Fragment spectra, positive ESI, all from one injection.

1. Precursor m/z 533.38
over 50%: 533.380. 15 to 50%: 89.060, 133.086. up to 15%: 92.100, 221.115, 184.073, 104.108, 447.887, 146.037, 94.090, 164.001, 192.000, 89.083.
By mass alone: 104.108 C5H14NO+, 89.060 C4H9O2+. Often a marker: 104.108 (choline), 89.060 (polyethylene glycol unit); isomers are possible. Formula: undetermined. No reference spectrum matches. Retention 21.3 min.

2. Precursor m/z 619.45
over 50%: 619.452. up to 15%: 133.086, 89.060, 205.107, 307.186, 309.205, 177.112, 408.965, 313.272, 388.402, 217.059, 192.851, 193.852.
By mass alone: 133.086 C6H13O3+, 89.060 C4H9O2+. Often a marker: 133.086 (polyethylene glycol unit), 89.060 (polyethylene glycol unit); isomers are possible. Formula: undetermined. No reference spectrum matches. Retention 21.3 min.

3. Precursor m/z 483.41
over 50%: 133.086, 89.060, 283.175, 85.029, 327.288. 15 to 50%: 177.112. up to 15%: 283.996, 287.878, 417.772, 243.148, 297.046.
By mass alone: 89.060 C4H9O2+, 85.029 C4H5O2+. Often a marker: 89.060 (polyethylene glycol unit); isomers are possible. Formula: undetermined. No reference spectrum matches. Retention 21.5 min.

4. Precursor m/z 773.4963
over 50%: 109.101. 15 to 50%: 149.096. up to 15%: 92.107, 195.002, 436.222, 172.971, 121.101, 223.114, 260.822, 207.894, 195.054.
By mass alone: 121.101 C9H13+, 109.101 C8H13+. Formula: undetermined. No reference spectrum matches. Retention 21.5 min.

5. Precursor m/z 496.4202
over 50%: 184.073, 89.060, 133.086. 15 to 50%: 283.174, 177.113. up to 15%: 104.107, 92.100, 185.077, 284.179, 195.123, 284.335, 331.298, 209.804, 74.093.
By mass alone: 133.086 C6H13O3+, 104.107 C5H14NO+, 89.060 C4H9O2+. Often a marker: 133.086 (polyethylene glycol unit), 89.060 (polyethylene glycol unit); isomers are possible. Formula: undetermined. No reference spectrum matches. Retention 21.6 min.

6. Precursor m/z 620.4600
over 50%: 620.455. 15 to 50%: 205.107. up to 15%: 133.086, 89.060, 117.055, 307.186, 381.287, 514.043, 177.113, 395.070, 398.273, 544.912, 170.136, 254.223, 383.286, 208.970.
By mass alone: 133.086 C6H13O3+, 117.055 C5H9O3+, 89.060 C4H9O2+. Often a marker: 133.086 (polyethylene glycol unit), 89.060 (polyethylene glycol unit); isomers are possible. Formula: undetermined. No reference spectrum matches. Retention 21.8 min.

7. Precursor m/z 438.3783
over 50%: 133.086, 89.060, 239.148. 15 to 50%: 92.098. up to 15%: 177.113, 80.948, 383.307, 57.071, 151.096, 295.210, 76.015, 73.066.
By mass alone: 133.086 C6H13O3+, 89.060 C4H9O2+, 73.066 C4H9O+. Often a marker: 133.086 (polyethylene glycol unit), 89.060 (polyethylene glycol unit); isomers are possible. Formula: undetermined. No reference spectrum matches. Retention 21.8 min.

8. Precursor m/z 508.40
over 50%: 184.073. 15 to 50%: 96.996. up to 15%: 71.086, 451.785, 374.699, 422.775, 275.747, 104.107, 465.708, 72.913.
By mass alone: 104.107 C5H14NO+, 71.086 C5H11+. Formula: undetermined. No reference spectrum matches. Retention 21.9 min.

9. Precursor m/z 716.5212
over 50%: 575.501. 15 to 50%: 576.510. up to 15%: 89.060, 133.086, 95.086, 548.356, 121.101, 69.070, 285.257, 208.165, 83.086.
By mass alone: 121.101 C9H13+, 95.086 C7H11+, 89.060 C4H9O2+, 83.086 C6H11+, 69.070 C5H9+. Formula: undetermined. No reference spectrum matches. Retention 21.9 min.

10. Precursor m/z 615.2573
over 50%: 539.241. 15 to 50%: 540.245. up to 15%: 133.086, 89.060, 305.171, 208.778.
By mass alone: 133.086 C6H13O3+, 89.060 C4H9O2+. Formula: undetermined. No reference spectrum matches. Retention 21.9 min.

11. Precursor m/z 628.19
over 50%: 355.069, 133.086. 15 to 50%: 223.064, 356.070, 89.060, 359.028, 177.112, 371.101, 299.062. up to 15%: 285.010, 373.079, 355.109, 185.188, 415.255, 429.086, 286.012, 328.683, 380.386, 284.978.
Reads as siloxane background ion. (p = 0.95). Retention 21.9 min.

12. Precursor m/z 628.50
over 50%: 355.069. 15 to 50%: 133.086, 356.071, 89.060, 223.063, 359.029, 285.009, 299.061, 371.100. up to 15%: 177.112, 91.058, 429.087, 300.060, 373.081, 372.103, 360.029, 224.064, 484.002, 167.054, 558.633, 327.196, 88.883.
Reads as siloxane background ion. (p = 0.95). Retention 21.9 min.

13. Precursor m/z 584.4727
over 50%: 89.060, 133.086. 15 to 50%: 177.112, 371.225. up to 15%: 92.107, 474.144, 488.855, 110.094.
By mass alone: 133.086 C6H13O3+, 89.060 C4H9O2+. Often a marker: 133.086 (polyethylene glycol unit), 89.060 (polyethylene glycol unit); isomers are possible. Formula: undetermined. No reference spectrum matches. Retention 22.0 min.

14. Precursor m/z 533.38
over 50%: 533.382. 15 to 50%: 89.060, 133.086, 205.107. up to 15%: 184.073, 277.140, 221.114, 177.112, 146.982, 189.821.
By mass alone: 133.086 C6H13O3+, 89.060 C4H9O2+. Often a marker: 133.086 (polyethylene glycol unit), 89.060 (polyethylene glycol unit); isomers are possible. Formula: undetermined. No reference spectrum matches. Retention 22.0 min.

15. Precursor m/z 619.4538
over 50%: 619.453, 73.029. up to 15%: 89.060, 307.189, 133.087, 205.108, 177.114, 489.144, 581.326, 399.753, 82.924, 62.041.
By mass alone: 133.087 C6H13O3+, 89.060 C4H9O2+, 73.029 C3H5O2+. Often a marker: 89.060 (polyethylene glycol unit); isomers are possible. Formula: undetermined. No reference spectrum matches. Retention 22.2 min.

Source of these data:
Organism or sample type: Theonella swinhoei
Acquired on: Q Exactive
Preparation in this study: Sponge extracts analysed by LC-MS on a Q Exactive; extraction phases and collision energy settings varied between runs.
Material: sponge tissue
Data set: Theonella swinhoei (white chemotype)
MassIVE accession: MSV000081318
